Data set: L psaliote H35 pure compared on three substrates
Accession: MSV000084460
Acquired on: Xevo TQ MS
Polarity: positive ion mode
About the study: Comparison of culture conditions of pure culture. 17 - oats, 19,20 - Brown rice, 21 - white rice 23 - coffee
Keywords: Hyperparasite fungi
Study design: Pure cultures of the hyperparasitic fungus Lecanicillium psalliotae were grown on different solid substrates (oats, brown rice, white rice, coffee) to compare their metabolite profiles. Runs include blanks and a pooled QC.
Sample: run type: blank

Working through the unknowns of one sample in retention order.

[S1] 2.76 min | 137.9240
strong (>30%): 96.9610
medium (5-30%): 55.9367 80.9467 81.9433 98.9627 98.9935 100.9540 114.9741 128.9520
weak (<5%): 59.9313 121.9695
Reads as inorganic or metal-containing ion. Confidence 0.80.

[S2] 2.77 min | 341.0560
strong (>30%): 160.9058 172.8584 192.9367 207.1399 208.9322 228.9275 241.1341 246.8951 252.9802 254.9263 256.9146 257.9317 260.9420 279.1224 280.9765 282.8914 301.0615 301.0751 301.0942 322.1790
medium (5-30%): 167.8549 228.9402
Reads as inorganic or metal-containing ion. Confidence 0.65.

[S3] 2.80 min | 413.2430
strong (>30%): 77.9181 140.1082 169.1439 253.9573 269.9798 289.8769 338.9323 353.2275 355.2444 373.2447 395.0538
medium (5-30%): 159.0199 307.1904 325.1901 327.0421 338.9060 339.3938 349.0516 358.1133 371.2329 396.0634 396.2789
Losses from the precursor: C2H2O to 371.2329.

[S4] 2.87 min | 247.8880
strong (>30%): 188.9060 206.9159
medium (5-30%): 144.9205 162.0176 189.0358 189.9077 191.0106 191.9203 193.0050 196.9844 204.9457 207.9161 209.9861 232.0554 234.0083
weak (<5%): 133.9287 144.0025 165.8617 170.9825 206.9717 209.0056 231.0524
Reads as inorganic or metal-containing ion. This scan alone may not settle the call. Confidence 0.78.

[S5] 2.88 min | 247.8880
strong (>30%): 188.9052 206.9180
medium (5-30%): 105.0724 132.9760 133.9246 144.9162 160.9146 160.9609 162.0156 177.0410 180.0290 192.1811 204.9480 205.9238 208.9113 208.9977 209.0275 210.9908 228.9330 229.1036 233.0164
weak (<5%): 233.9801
Reads as inorganic or metal-containing ion. This scan alone may not settle the call. Confidence 0.78.

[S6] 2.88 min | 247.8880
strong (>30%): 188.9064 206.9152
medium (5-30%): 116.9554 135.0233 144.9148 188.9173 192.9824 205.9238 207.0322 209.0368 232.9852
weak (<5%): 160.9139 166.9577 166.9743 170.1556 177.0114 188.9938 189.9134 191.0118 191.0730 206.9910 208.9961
Reads as inorganic or metal-containing ion. Confidence 0.65.

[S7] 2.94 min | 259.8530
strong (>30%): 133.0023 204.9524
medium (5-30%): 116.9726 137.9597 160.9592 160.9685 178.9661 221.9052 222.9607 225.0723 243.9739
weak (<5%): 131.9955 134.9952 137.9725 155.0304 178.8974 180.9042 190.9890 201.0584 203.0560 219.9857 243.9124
Reads as inorganic or metal-containing ion. Confidence 0.65.

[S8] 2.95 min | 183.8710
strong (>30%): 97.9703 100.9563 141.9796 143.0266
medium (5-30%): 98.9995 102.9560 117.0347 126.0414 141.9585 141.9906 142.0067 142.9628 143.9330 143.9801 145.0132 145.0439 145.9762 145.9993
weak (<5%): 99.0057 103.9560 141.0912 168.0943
Reads as inorganic or metal-containing ion. This scan alone may not settle the call. Confidence 0.78.
